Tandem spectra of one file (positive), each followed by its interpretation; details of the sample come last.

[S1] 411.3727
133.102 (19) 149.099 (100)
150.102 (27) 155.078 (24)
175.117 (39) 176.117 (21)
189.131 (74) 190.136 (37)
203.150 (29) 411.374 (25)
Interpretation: By mass alone: 133.102 C10H13+. Observed at 9.1 min.

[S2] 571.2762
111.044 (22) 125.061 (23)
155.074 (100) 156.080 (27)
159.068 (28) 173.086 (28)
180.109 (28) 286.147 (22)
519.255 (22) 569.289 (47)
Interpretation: Best ion formula, uncertain: C34H39N2O6+. This scan alone may not settle the call. Observed at 8.9 min.
Candidates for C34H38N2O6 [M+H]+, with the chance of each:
  Pipercyclobutanamide A(rel), O=C(C=CC1C(C=Cc2ccc3c(c2)OCO3)C(C(=O)N2CCCCC2)C1c1ccc2c(c1)OCO2)N1CCCCC1, p=6%
  O=C(C=CC1C(c2ccc3c(c2)OCO3)C=CC(C(=O)N2CCCCC2)C1c1ccc2c(c1)OCO2)N1CCCCC1, p=4%
  O=C(C=CC1C(c2ccc3c(c2)OCO3)C(C=CC(=O)N2CCCCC2)C1c1ccc2c(c1)OCO2)N1CCCCC1, p=3%
  none of these, p=87%

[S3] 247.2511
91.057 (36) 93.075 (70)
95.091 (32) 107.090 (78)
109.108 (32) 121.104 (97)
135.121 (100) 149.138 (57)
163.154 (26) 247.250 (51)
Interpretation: Unknown. Observed at 10.3 min.

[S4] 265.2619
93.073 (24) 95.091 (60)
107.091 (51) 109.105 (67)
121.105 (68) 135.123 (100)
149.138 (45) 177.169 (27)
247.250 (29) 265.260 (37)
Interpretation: Neutral losses: H2O to 247.250. Observed at 10.3 min.

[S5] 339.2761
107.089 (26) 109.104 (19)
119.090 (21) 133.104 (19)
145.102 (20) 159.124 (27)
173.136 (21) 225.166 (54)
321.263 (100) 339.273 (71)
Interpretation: No confident match or formula. Observed at 8.4 min.

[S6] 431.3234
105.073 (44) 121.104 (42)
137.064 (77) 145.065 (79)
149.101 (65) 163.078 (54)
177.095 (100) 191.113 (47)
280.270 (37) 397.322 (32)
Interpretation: Not annotated. Observed at 9.3 min.

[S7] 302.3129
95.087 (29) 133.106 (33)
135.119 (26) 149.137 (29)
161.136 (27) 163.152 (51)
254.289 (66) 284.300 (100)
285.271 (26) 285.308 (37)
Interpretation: Unknown. Observed at 8.6 min.

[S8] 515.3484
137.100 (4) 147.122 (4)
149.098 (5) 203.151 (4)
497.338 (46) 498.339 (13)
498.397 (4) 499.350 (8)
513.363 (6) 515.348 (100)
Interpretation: Neutral losses: H2O to 497.338. Observed at 9.3 min.

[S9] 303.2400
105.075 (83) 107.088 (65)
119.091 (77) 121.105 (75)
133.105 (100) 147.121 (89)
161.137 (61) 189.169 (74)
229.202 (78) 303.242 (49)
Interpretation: No annotation. Observed at 9.3 min.

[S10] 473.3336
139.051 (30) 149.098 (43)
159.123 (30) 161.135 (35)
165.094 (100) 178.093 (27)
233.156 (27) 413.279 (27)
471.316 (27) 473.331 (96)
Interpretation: By mass alone: 159.123 C6H15N4O+. Observed at 8.3 min.

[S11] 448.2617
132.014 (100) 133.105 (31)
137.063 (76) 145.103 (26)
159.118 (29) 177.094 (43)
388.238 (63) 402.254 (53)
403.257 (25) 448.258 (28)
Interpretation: Neutral losses: CH2O2 to 402.254, C2H4O2 to 388.238. Observed at 8.3 min.

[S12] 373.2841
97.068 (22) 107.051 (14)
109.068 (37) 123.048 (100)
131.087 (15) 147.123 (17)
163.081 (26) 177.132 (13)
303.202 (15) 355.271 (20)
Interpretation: By mass alone: 147.123 C5H15N4O+. Observed at 9.5 min.

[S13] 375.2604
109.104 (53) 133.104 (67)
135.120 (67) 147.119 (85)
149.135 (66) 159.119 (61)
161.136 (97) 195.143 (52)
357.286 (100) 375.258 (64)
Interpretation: Not annotated. Observed at 8.7 min.

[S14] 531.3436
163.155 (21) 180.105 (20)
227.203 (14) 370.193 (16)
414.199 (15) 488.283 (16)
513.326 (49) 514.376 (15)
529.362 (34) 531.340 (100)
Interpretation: By mass alone: 163.155 C6H19N4O+. Observed at 9.0 min.

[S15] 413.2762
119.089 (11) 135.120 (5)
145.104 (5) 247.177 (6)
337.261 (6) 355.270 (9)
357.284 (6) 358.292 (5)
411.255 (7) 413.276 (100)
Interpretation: Not annotated. Observed at 8.4 min.

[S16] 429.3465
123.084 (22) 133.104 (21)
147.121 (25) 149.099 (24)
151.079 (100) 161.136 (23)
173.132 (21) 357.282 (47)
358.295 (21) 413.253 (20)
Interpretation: Best ion formula, uncertain: C27H45N2O2+. Some main peaks are unassigned, so the spectrum may be mixed. Observed at 8.3 min.

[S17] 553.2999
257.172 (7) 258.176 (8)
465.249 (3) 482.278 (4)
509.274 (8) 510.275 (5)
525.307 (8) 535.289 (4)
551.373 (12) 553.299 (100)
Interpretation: Neutral losses: H2O to 535.289, CO to 525.307. Observed at 10.1 min.

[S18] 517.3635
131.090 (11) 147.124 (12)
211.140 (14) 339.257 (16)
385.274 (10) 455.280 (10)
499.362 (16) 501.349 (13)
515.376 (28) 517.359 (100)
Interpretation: By mass alone: 147.124 C5H15N4O+. Observed at 8.8 min.

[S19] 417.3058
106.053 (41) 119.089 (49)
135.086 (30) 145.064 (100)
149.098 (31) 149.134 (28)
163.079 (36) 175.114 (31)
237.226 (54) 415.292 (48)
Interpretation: Unassigned. Observed at 8.9 min.

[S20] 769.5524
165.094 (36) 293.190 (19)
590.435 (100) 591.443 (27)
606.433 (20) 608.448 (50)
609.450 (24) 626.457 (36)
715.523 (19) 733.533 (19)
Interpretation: Neutral losses: 2 H2O to 733.533, 3 H2O to 715.523. Observed at 8.9 min.

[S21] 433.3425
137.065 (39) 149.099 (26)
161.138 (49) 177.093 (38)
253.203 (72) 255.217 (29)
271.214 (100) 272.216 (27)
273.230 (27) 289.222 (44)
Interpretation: By mass alone: 161.138 C6H17N4O+. Observed at 9.9 min.

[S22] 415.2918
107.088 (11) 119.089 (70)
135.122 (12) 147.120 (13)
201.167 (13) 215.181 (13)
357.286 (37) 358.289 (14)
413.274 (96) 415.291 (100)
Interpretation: Unassigned. Observed at 8.4 min.

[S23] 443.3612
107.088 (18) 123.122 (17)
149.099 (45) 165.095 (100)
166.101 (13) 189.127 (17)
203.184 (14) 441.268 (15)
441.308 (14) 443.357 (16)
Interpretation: No confident match or formula. Observed at 8.8 min.

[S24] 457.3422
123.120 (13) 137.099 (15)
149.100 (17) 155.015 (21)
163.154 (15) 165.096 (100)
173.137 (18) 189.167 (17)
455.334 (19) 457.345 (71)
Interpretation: Best ion formula, uncertain: C28H45N2O3+. Some main peaks are unassigned, so the spectrum may be mixed. Observed at 9.5 min.

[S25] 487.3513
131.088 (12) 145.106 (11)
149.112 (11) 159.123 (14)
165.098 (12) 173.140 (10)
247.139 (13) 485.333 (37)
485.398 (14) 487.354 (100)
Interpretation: Best ion formula, uncertain: C29H47N2O4+. This scan alone may not settle the call. Observed at 8.8 min.

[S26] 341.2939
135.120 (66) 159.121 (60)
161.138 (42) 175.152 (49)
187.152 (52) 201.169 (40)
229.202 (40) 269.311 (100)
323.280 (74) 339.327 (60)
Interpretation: No annotation. Observed at 9.8 min.

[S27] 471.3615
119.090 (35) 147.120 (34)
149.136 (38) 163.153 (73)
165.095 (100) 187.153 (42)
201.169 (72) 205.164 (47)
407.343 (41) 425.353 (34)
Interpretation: Neutral losses: CH2O2 to 425.353, CH2O2 + H2O to 407.343. Observed at 9.4 min.

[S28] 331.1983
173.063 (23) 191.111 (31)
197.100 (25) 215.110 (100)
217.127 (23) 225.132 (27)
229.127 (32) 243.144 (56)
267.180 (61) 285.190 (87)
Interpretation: Neutral losses: CH2O2 + H2O to 267.180. Observed at 8.6 min.

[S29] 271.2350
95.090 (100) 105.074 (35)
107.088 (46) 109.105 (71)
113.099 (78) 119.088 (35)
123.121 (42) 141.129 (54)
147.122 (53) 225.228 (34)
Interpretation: Neutral losses: CH2O2 to 225.228. Observed at 9.5 min.

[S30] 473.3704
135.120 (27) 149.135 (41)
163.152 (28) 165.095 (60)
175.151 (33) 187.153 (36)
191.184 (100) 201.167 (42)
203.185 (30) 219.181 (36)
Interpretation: No confident match or formula. Observed at 8.9 min.

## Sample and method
Organisms in the study include: Homo sapiens, Rattus norvegicus
Instrument: maXis
Preparation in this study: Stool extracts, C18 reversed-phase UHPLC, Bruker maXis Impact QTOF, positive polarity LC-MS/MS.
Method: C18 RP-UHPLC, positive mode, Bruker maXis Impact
Material: stool
Data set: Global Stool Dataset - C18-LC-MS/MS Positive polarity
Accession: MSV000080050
